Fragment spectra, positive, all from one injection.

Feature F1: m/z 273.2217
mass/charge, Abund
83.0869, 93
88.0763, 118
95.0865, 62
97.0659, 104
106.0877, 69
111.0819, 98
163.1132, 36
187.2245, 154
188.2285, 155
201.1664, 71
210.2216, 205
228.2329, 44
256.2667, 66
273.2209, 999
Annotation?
Best ion formula, uncertain: C19H29O+. Retention time: 473 s.

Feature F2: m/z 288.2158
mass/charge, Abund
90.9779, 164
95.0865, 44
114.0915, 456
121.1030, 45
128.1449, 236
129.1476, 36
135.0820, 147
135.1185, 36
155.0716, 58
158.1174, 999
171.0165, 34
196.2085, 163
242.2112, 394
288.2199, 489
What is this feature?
Precursor loses CH2O2 to 242.2112. Ranked ion formulas (unconfirmed): C15H30NO4+ 0.80. If right, neutral C15H29NO4, [M+H]+. Under C15H30NO4+: fragments: 242.2112 C14H28NO2+, 196.2085 C13H26N+, 158.1174 C8H16NO2+, 155.0716 C8H11O3+, 135.0820 C9H11O+, 128.1449 C8H18N+, 121.1030 C9H13+, 114.0915 C6H12NO+, 95.0865 C7H11+. Retention time: 474 s.

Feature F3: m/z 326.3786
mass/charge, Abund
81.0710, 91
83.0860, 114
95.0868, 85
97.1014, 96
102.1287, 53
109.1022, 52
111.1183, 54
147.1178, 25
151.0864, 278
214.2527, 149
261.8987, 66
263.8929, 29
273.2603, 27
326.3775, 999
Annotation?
Best ion formula, uncertain: C22H48N+. The call may need more than this one scan. Retention time: 479 s.

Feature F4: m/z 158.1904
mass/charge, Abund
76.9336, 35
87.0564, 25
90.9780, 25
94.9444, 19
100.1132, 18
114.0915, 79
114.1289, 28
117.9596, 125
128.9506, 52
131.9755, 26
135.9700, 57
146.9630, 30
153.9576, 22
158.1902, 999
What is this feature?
Likely inorganic or metal-containing ion. This scan alone may not settle the call. (p = 0.78). Retention time: 479 s.

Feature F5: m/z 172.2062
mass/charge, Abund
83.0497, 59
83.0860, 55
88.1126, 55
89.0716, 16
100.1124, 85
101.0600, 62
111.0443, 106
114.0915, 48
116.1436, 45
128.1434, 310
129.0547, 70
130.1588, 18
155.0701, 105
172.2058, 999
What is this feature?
Best ion formula, uncertain: C11H26N+. The call may need more than this one scan. (p = 0.69). Retention time: 480 s.
Peaks: m/z 83.0860 C6H11+ (loss of C5H15N) | m/z 88.1126 C5H14N+ (loss of C6H12) | m/z 100.1124 C6H14N+ (loss of C5H12) | m/z 116.1436 C7H18N+ (loss of C4H8) | m/z 128.1434 C8H18N+ (loss of C3H8) | m/z 130.1588 C8H20N+ (loss of C3H6) | m/z 172.2058 C11H26N+ precursor

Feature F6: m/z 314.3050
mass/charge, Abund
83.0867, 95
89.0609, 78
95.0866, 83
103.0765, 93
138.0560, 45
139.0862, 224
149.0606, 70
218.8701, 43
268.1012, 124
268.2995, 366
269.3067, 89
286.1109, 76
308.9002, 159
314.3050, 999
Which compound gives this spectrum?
Best ion formula, uncertain: C19H40NO2+. Another ion of the same compound would help confirm this. (p = 0.67). Retention time: 484 s.
Peaks: m/z 83.0867 C6H11+ | m/z 95.0866 C7H11+ | m/z 103.0765 C5H11O2+ | m/z 268.2995 C18H38N+ (loss of CH2O2) | m/z 314.3050 C19H40NO2+ precursor

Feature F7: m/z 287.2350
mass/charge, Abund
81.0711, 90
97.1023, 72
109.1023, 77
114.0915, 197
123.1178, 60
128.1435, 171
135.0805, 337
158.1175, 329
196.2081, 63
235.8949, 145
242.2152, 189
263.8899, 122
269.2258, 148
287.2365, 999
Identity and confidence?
Best ion formula, uncertain: C20H31O+. Retention time: 487 s.

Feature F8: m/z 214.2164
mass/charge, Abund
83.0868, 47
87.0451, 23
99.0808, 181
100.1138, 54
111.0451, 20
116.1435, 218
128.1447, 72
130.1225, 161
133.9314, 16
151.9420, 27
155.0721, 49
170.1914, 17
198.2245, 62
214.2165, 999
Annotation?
Ion C13H28NO+, likely [M+H]+ of C13H27NO; structure open. This scan alone may not settle the call. (p = 0.89). Retention time: 489 s.
Peaks: m/z 83.0868 C6H11+ | m/z 99.0808 C6H11O+ | m/z 100.1138 C6H14N+ | m/z 116.1435 C7H18N+ (loss of C6H10O) | m/z 128.1447 C8H18N+ (loss of C5H10O) | m/z 130.1225 C7H16NO+ (loss of C6H12) | m/z 170.1914 C11H24N+ (loss of C2H4O) | m/z 214.2165 C13H28NO+ precursor

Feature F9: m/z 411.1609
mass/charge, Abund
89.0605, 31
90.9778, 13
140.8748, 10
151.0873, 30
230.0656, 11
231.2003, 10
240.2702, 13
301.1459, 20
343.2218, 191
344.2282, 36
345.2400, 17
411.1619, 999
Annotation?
Best ion formula, uncertain: C18H28NaO9+. Another ion of the same compound would help confirm this. Retention time: 493 s.

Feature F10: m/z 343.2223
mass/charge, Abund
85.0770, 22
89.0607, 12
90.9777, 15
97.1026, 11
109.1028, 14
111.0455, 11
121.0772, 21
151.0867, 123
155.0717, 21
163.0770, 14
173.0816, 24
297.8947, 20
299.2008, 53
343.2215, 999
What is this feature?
By mass alone: 109.1028 C8H13+, 97.1026 C7H13+, 89.0607 C4H9O2+, 85.0770 C4H9N2+. Ranked ion formulas (unconfirmed): C17H31N2O5+ 0.30. Retention time: 494 s.

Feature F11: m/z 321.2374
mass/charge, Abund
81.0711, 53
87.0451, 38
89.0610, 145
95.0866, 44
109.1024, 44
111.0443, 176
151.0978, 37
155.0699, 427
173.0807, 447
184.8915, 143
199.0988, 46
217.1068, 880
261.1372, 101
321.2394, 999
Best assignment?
Best ion formula, uncertain: C18H34NaO3+. This scan alone may not settle the call. Retention time: 495 s.

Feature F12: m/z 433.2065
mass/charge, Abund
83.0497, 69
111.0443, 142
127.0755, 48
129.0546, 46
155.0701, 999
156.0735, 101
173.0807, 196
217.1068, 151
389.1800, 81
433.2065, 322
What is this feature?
[M+H]+ of C20H32O10; best candidate, uncertain: 1,4,7,14,17,20-hexaoxacyclohexacosane-8,13,21,26-tetrone, O=C1CCCCC(=O)OCCOCCOC(=O)CCCCC(=O)OCCOCCO1. Class: Carboxylic acids and derivatives. (p = 0.67). Retention time: 496 s.
Chance of each structure for C20H32O10 [M+H]+: 1,4,7,14,17,20-hexaoxacyclohexacosane-8,13,21,26-tetrone, O=C1CCCCC(=O)OCCOCCOC(=O)CCCCC(=O)OCCOCCO1: 0.67 | other: 0.33
Peaks: m/z 83.0497 C5H7O+ | m/z 111.0443 C6H7O2+ | m/z 127.0755 C7H11O2+ | m/z 129.0546 C6H9O3+ | m/z 155.0701 C8H11O3+ | m/z 173.0807 C8H13O4+ | m/z 217.1068 C10H17O5+ | m/z 389.1800 C18H29O9+ (loss of C2H4O) | m/z 433.2065 C20H33O10+ precursor

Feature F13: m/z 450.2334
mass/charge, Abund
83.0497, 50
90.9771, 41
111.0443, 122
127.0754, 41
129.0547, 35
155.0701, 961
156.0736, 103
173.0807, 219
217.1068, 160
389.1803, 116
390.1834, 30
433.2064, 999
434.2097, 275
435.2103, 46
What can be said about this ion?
Likely 1,4,7,14,17,20-hexaoxacyclohexacosane-8,13,21,26-tetrone, O=C1CCCCC(=O)OCCOCCOC(=O)CCCCC(=O)OCCOCCO1 (C20H32O10, [M+NH4]+). Class: Carboxylic acids and derivatives. (p = 0.74). Retention time: 497 s.
Chance of each structure for C20H32O10 [M+NH4]+: 1,4,7,14,17,20-hexaoxacyclohexacosane-8,13,21,26-tetrone, O=C1CCCCC(=O)OCCOCCOC(=O)CCCCC(=O)OCCOCCO1: 0.74 | other: 0.26
Peaks: m/z 83.0497 C5H7O+ | m/z 111.0443 C6H7O2+ | m/z 127.0754 C7H11O2+ | m/z 155.0701 C8H11O3+ | m/z 173.0807 C8H13O4+ | m/z 217.1068 C10H17O5+ | m/z 389.1803 C18H29O9+ (loss of C2H7NO) | m/z 433.2064 C20H33O10+ (loss of NH3)

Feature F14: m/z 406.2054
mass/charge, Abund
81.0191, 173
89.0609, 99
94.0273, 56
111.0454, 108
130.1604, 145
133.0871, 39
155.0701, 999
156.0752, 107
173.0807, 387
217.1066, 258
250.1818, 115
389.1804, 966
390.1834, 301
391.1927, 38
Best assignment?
[M+NH4]+ of C18H28O9; a weak lead is 1,4,7,14,17-pentaoxacyclotricosane-8,13,18,23-tetrone, O=C1CCCCC(=O)OCCOC(=O)CCCCC(=O)OCCOCCO1 or something close to it. (p = 0.51). Retention time: 497 s.
Chance of each structure for C18H28O9 [M+NH4]+: 1,4,7,14,17-pentaoxacyclotricosane-8,13,18,23-tetrone, O=C1CCCCC(=O)OCCOC(=O)CCCCC(=O)OCCOCCO1: 0.36 | other: 0.64
Peaks: m/z 81.0191 CH5O4+ | m/z 89.0609 C4H9O2+ | m/z 111.0454 C6H7O2+ | m/z 155.0701 C8H11O3+ | m/z 173.0807 C8H13O4+ | m/z 217.1066 C10H17O5+ | m/z 250.1818 C15H24NO2+ | m/z 389.1804 C18H29O9+ (loss of NH3)

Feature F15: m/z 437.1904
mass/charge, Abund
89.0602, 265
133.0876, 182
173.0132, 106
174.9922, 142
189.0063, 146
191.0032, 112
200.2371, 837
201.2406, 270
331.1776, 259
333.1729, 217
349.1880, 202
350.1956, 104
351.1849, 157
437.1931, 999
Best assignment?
By mass alone: 89.0602 C4H9O2+. Often a marker: 89.0602 (polyethylene glycol unit); isomers are possible. Retention time: 498 s.

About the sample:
MS platform: Q Exactive
Study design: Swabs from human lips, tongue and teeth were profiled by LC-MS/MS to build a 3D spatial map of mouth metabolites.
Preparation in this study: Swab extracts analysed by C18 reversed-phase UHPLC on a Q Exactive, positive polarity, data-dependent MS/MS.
Run type: standard
Method: C18 RP-UHPLC, Q Exactive, positive mode
Data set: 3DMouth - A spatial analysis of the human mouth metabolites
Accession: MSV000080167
